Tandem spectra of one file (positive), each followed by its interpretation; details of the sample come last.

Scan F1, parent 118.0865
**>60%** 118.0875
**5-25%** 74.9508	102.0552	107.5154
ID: Best ion formula, uncertain: C5H12NO2+. This scan alone may not settle the call. Eluted at 1.1 min.

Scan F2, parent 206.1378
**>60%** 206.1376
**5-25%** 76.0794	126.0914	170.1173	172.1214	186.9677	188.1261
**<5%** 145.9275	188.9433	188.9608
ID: [M+H]+ of C9H19NO4; best candidate, uncertain: Dexpanthenol, CC(C)(CO)C(O)C(=O)NCCCO. This scan alone may not settle the call. Eluted at 1.3 min.
Ranked candidates for C9H19NO4 [M+H]+: Dexpanthenol, CC(C)(CO)C(O)C(=O)NCCCO, p=62% | CC(O)CNC(=O)C(O)C(C)(C)CO (in silico), p=5% | not listed, p=33%

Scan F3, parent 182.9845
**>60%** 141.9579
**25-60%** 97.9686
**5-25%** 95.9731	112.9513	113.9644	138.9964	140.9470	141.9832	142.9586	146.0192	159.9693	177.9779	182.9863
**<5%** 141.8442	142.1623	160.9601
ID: Likely inorganic or metal-containing ion. Eluted at 1.4 min.

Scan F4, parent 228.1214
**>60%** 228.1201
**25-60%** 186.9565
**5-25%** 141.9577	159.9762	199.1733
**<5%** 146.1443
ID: Composition C9H19NNaO4+; not identified further. Another ion of the same compound would help confirm this. Eluted at 1.4 min.

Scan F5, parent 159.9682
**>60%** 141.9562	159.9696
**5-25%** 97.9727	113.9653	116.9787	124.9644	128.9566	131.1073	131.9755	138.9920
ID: Best ion formula, uncertain: C4H2NO4S+. This scan alone may not settle the call. Eluted at 1.6 min.

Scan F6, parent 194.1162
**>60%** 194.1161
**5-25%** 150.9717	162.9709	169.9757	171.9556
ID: Best ion formula, uncertain: C11H16NO2+. This scan alone may not settle the call. Eluted at 1.7 min.

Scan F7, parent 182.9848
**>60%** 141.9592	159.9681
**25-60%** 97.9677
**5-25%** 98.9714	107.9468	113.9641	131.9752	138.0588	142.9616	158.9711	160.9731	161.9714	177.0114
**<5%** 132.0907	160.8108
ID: Likely inorganic or metal-containing ion. Eluted at 1.9 min.

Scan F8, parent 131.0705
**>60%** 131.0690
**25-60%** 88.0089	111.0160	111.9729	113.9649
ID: Composition C6H11O3+; not identified further. This scan alone may not settle the call. Eluted at 1.9 min.

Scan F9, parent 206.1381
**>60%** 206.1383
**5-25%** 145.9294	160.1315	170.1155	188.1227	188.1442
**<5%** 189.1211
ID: Ion C9H20NO4+, likely [M+H]+ of C9H19NO4; structure open. Eluted at 1.9 min.

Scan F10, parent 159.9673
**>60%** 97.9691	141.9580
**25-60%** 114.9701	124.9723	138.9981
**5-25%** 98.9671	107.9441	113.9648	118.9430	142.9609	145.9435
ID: Likely inorganic or metal-containing ion. This scan alone may not settle the call. Eluted at 2.0 min.

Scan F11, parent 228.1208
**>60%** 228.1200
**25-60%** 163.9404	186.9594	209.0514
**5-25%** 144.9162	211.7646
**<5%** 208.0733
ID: Best ion formula, uncertain: C9H19NNaO4+. Another ion of the same compound would help confirm this. Much of the strong signal is not assigned to this ion. Eluted at 2.1 min.

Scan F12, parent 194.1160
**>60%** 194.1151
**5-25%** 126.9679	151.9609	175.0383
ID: Best ion formula, uncertain: C11H16NO2+. This scan alone may not settle the call. Eluted at 2.2 min.

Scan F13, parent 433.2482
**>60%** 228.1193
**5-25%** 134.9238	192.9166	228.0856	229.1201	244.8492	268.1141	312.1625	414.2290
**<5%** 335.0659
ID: [2M+Na]+ of C9H19NO4, probably Dexpanthenol, CC(C)(CO)C(O)C(=O)NCCCO. Another ion of the same compound would help confirm this. Eluted at 2.3 min.

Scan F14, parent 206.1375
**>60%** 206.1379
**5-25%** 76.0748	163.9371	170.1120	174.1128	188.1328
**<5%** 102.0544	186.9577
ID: Fragment formulas: 174.1128 C8H16NO3+, 102.0544 C4H8NO2+, 76.0748 C3H10NO+. [M+H]+ of C9H19NO4; probably Dexpanthenol, CC(C)(CO)C(O)C(=O)NCCCO or a near isomer. Eluted at 2.5 min.

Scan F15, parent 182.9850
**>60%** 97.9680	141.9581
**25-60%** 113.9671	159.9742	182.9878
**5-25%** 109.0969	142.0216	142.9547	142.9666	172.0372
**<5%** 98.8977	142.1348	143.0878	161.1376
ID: Likely inorganic or metal-containing ion. Eluted at 2.5 min.

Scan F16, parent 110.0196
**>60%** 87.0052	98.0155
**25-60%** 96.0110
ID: Likely magnesium adduct ion: MgC2H4N3O+. This scan alone may not settle the call. Eluted at 2.5 min.

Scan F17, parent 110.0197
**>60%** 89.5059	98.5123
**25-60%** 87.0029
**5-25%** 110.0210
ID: Likely magnesium adduct ion: MgC2H4N3O+. This scan alone may not settle the call. Eluted at 2.5 min.

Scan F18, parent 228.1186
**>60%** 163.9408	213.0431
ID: Best ion formula, uncertain: C9H19NNaO4+. Another ion of the same compound would help confirm this. Eluted at 2.6 min.

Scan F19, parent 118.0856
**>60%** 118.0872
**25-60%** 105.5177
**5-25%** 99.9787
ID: Best ion formula, uncertain: C5H12NO2+. This scan alone may not settle the call. Eluted at 3.0 min.

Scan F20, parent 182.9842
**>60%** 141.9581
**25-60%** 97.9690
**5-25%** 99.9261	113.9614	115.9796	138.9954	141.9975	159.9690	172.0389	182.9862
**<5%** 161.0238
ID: Likely inorganic or metal-containing ion. Eluted at 3.0 min.

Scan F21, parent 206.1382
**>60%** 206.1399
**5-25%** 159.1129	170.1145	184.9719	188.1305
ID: Best ion formula, uncertain: C9H20NO4+. Eluted at 3.1 min.

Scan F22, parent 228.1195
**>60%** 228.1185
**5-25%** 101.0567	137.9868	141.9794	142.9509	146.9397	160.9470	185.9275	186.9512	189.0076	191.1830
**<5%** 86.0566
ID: Composition C9H19NNaO4+; not identified further. Another ion of the same compound would help confirm this. Eluted at 3.2 min.

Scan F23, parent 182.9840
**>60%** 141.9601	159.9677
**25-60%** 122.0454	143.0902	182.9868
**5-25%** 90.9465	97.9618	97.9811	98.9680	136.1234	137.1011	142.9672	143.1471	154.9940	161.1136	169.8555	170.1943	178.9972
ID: Likely iron adduct ion: FeC5H7N2O2+. This scan alone may not settle the call. Eluted at 3.4 min.

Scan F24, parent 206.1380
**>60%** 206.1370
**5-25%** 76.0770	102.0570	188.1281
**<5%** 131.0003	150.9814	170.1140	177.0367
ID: [M+H]+ of C9H19NO4; best candidate, uncertain: Dexpanthenol, CC(C)(CO)C(O)C(=O)NCCCO. This scan alone may not settle the call. Eluted at 3.6 min.
Ranked candidates for C9H19NO4 [M+H]+: Dexpanthenol, CC(C)(CO)C(O)C(=O)NCCCO, p=70% | 2,4-dihydroxy-N-(3-hydroxypropyl)-2,3-dimethylbutanamide, CC(CO)C(C)(O)C(=O)NCCCO, p=3% | not listed, p=27%

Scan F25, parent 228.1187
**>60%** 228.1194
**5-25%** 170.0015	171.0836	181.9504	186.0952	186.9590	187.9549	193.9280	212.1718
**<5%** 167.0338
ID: Best ion formula, uncertain: C9H19NNaO4+. Another ion of the same compound would help confirm this. Eluted at 3.7 min.

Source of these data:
MS platform: maXis
Study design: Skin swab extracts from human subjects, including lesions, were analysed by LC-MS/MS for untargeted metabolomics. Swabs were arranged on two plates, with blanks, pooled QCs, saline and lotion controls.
Run type: blank
Data set: skin swabs
Repository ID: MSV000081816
